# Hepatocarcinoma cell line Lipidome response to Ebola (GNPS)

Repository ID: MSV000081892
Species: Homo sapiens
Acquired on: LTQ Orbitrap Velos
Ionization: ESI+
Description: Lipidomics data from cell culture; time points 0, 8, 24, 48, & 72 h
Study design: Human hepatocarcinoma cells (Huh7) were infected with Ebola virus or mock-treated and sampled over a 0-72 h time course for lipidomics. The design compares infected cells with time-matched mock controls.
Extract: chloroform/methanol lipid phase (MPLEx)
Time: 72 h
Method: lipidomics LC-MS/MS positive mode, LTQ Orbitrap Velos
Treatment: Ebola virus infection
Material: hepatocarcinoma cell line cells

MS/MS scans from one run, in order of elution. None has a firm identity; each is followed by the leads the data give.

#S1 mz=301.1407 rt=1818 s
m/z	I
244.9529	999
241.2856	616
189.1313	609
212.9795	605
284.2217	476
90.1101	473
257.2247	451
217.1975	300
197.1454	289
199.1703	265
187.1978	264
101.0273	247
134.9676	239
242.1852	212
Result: Composition C16H22NaO4+; not identified further. Another ion of the same compound would help confirm this.

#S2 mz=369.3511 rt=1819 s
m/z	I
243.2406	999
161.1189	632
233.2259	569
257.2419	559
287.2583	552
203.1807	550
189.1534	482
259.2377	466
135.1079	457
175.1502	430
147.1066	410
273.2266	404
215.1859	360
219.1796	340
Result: Composition C27H45+; not identified further. A better scan would help confirm this. Much of the strong signal is not assigned to this ion.

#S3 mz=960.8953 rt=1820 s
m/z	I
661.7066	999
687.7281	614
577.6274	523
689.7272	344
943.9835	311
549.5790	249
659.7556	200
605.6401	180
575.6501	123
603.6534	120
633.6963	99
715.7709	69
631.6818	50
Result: Best ion formula, uncertain: C61H118NO6+.

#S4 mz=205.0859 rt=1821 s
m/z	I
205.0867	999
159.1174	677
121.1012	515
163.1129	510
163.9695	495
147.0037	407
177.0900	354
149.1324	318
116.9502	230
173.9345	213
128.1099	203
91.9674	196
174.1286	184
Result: Best ion formula, uncertain: C12H13O3+. A better scan would help confirm this.

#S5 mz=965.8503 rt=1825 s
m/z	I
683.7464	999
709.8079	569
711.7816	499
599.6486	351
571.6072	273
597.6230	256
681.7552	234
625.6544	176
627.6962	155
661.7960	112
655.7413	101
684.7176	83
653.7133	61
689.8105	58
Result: Composition C61H114NaO6+; not identified further. A better scan would help confirm this.

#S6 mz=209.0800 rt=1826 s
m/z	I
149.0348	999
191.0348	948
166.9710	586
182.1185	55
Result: Best ion formula, uncertain: C11H13O4+. A better scan would help confirm this. Much of the strong signal is not assigned to this ion.

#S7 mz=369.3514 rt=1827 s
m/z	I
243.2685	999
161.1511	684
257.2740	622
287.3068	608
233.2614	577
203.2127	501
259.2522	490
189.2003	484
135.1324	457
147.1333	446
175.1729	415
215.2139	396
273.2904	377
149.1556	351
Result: Composition C27H45+; not identified further. A better scan would help confirm this. Much of the strong signal is not assigned to this ion.

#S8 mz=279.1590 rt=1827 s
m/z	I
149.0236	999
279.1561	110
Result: [M+H]+ of C16H22O4; a weak lead is Dibutyl phthalate, CCCCOC(=O)c1ccccc1C(=O)OCCCC or something close to it. Class: Benzene and substituted derivatives.
Assigned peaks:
  149.0236 = C8H5O3+
Possible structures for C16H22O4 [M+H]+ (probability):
  Dibutyl phthalate, CCCCOC(=O)c1ccccc1C(=O)OCCCC 0.51
  Diisobutyl phthalate, CC(C)COC(=O)c1ccccc1C(=O)OCC(C)C 0.07
  MEHP, CCCCC(CC)COC(=O)c1ccccc1C(=O)O 0.05
  something else 0.37

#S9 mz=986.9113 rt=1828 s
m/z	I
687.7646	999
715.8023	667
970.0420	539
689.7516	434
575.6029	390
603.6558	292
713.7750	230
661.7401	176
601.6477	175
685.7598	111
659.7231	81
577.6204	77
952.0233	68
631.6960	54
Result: Best ion formula, uncertain: C63H120NO6+. A better scan would help confirm this.

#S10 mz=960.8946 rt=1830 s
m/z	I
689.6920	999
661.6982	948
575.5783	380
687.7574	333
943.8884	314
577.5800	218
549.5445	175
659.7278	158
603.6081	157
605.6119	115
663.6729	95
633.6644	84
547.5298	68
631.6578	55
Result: Best ion formula, uncertain: C61H118NO6+.

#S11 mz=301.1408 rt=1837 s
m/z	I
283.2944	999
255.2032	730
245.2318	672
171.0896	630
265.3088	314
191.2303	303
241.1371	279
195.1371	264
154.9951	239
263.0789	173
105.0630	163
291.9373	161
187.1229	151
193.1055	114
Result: Best ion formula, uncertain: C16H22NaO4+. A better scan would help confirm this.

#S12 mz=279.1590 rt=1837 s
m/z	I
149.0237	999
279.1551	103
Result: C16H23O4+; most likely C16H22O4 as [M+H]+. No structure assigned.
Assigned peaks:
  149.0237 = C8H5O3+
Possible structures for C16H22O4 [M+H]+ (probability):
  Dibutyl phthalate, CCCCOC(=O)c1ccccc1C(=O)OCCCC 0.27
  Diisobutyl phthalate, CC(C)COC(=O)c1ccccc1C(=O)OCC(C)C 0.07
  Octyl hydrogen phthalate, CCCCCCCCOC(=O)c1ccccc1C(=O)O 0.07
  something else 0.59

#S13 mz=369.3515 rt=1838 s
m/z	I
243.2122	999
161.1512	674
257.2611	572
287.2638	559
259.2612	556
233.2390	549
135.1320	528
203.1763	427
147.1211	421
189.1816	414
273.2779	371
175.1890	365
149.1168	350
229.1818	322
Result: Best ion formula, uncertain: C27H45+. Much of the strong signal is not assigned to this ion.

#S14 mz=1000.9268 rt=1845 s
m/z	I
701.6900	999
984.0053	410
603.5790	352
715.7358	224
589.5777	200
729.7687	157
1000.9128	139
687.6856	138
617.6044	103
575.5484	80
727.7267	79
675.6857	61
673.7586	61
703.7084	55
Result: Best ion formula, uncertain: C64H122NO6+.

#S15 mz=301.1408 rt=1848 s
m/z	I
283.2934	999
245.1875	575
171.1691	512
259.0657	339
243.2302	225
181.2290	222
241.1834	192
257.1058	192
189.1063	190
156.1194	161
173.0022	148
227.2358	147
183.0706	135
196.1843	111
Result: Best ion formula, uncertain: C16H22NaO4+. A better scan would help confirm this.

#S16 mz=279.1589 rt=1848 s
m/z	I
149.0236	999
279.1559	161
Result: C16H23O4+; most likely C16H22O4 as [M+H]+. No structure assigned. Class: Benzene and substituted derivatives.
Assigned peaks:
  149.0236 = C8H5O3+
Possible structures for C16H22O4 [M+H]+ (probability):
  Diisobutyl phthalate, CC(C)COC(=O)c1ccccc1C(=O)OCC(C)C 0.27
  Dibutyl phthalate, CCCCOC(=O)c1ccccc1C(=O)OCCCC 0.09
  Octyl hydrogen phthalate, CCCCCCCCOC(=O)c1ccccc1C(=O)O 0.07
  something else 0.57

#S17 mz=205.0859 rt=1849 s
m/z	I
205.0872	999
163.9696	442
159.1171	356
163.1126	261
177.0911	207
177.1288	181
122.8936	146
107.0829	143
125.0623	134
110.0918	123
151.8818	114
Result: Best ion formula, uncertain: C12H13O3+. A better scan would help confirm this.

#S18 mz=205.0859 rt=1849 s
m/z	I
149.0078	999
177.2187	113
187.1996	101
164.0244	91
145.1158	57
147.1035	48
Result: Best ion formula, uncertain: C12H13O3+. A better scan would help confirm this. Much of the strong signal is not assigned to this ion.

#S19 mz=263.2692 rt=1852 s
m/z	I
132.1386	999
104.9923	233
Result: Best ion formula, uncertain: C14H35N2O2+.
Assigned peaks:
  132.1386 = C7H18NO+

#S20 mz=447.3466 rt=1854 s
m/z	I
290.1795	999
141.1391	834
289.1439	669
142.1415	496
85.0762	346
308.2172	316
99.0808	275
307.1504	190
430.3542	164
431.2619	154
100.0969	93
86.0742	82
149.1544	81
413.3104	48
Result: Best ion formula, uncertain: C28H47O4+. A better scan would help confirm this. Much of the strong signal is not assigned to this ion.

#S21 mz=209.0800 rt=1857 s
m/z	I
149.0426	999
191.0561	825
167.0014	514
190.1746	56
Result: Best ion formula, uncertain: C11H13O4+. A better scan would help confirm this. Much of the strong signal is not assigned to this ion.

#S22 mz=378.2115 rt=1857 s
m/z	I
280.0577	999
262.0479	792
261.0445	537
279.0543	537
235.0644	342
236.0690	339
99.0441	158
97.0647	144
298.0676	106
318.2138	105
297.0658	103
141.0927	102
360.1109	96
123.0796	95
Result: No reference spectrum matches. Formula: undetermined. Fragments with one fitting formula: 99.0441 C5H7O2+, 97.0647 C6H9O+.

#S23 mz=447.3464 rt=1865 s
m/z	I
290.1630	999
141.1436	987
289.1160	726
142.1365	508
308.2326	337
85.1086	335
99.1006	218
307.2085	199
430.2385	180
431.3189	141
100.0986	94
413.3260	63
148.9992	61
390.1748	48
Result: Best ion formula, uncertain: C28H47O4+. Much of the strong signal is not assigned to this ion.

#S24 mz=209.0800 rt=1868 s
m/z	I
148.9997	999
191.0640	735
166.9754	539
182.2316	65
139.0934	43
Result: Best ion formula, uncertain: C11H13O4+. A better scan would help confirm this. Much of the strong signal is not assigned to this ion.

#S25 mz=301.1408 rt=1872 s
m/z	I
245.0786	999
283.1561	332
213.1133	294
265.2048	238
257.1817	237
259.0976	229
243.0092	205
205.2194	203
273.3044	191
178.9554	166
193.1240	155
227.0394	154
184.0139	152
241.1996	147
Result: [M+Na]+ of C16H22O4; a weak lead is Dibutyl phthalate, CCCCOC(=O)c1ccccc1C(=O)OCCCC or something close to it.

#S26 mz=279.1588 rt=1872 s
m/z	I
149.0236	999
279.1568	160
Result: C16H23O4+; most likely C16H22O4 as [M+H]+. No structure assigned.
Assigned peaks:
  149.0236 = C8H5O3+
  279.1568 = C16H23O4+ (precursor)
Possible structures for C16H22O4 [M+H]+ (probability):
  Dibutyl phthalate, CCCCOC(=O)c1ccccc1C(=O)OCCCC 0.27
  Diisobutyl phthalate, CC(C)COC(=O)c1ccccc1C(=O)OCC(C)C 0.08
  Octyl hydrogen phthalate, CCCCCCCCOC(=O)c1ccccc1C(=O)O 0.07
  something else 0.58

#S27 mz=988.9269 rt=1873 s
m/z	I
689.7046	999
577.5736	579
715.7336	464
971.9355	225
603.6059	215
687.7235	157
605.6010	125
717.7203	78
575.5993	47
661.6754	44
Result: Best ion formula, uncertain: C63H122NO6+. A better scan would help confirm this.
Assigned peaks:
  603.6059 = C41H79O2+
  715.7336 = C49H95O2+

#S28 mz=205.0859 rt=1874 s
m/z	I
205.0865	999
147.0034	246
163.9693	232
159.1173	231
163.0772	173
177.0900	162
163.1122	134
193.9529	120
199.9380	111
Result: Best ion formula, uncertain: C12H13O3+. A better scan would help confirm this.

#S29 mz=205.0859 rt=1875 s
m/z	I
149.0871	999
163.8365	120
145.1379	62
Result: Best ion formula, uncertain: C12H13O3+. Much of the strong signal is not assigned to this ion.
